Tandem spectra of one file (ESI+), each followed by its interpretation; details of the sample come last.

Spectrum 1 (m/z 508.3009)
110.105 | 8; 122.106 | 7;
143.946 | 8; 149.136 | 8;
165.173 | 7; 173.019 | 8;
209.043 | 7 [C10H9O5+]; 265.250 | 13 [C18H33O+];
266.178 | 7 [C15H24NO3+]; 277.234 | 7;
291.112 | 7; 308.296 | 13 [C20H38NO+];
339.149 | 13; 350.082 | 8;
366.146 | 8; 367.283 | 100 [C22H39O4+];
367.365 | 8; 368.287 | 25
Assignment: Likely formula C24H46NO8P ([M+H]+, ion C24H47NO8P+). Elutes at 413 s.

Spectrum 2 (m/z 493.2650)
123.086 | 3; 124.083 | 3;
133.091 | 3; 172.099 | 6;
268.999 | 4; 286.011 | 3;
304.023 | 3; 318.055 | 3;
349.188 | 35; 350.189 | 11;
367.197 | 5 [C20H28N2NaO3+]; 375.171 | 4;
393.111 | 3; 393.177 | 100 [C21H26N2NaO4+];
394.180 | 31; 395.183 | 4;
396.146 | 3; 493.265 | 62 [precursor]
Assignment: Best ion formula, uncertain: C27H38N2NaO5+. Another ion of the same compound would help confirm this. Elutes at 410 s.

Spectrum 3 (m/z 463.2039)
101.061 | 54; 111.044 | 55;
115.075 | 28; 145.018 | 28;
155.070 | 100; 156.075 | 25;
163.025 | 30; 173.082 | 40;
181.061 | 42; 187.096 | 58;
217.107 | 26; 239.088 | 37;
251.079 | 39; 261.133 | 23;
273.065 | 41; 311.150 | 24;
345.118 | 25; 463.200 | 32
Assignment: Tentative formulas, best first: C18H31N4O10+ 0.09. Elutes at 364 s.

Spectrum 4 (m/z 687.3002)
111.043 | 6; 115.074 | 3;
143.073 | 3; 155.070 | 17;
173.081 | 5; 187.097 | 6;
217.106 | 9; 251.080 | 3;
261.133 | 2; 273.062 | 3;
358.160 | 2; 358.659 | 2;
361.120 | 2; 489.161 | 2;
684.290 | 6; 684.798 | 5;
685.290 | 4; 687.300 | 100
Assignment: Unknown. Elutes at 387 s.

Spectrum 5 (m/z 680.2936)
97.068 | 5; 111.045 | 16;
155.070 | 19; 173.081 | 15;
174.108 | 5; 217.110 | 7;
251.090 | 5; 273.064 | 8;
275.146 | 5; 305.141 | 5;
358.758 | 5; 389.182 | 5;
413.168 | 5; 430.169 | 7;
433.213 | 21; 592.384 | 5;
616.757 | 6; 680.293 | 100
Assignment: Tentative formulas, best first: C33H46NO14+ 0.13. Elutes at 362 s.

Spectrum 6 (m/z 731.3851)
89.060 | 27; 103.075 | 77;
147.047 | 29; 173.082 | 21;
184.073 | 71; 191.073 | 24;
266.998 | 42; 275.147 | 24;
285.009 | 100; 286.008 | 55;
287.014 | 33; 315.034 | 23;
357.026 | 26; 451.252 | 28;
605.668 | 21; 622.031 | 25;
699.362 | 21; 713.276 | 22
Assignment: Neutral losses: CH4O to 699.362. Low-mass fragments fit 89.060 C4H9O2+. Commonly read as 89.060 (polyethylene glycol unit), though other structures fit. Tentative formulas, best first: C33H63O15S+ 0.12. Elutes at 411 s.

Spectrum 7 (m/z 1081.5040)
111.044 | 4 [C6H7O2+]; 155.071 | 100 [C8H11O3+];
156.074 | 9; 173.081 | 29 [C8H13O4+];
199.096 | 7 [C10H15O4+]; 217.108 | 69 [C10H17O5+];
218.111 | 6; 261.134 | 6 [C12H21O6+];
371.169 | 4; 389.181 | 21 [C18H29O9+];
433.207 | 40 [C20H33O10+]; 434.210 | 7;
605.279 | 9 [C28H45O14+]; 649.306 | 19 [C30H49O15+];
650.309 | 5; 1037.477 | 10 [C48H77O24+ loss of C2H4O];
1038.479 | 6; 1081.504 | 80 [precursor]
Assignment: Best ion formula, uncertain: C50H81O25+. Elutes at 383 s.

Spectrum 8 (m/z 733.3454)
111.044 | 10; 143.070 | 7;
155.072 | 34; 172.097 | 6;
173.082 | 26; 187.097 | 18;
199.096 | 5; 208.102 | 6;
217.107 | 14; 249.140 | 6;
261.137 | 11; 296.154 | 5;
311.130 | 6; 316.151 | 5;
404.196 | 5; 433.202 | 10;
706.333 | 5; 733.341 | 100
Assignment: Neutral losses: HCN to 706.333. Elutes at 366 s.

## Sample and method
MS platform: maXis
This injection: method: C18 reversed phase, positive mode, LC-MS/MS, maXis Impact; run type: blank
Project: Swab background analysis of catchall buccal swabs
Keywords: Swab background
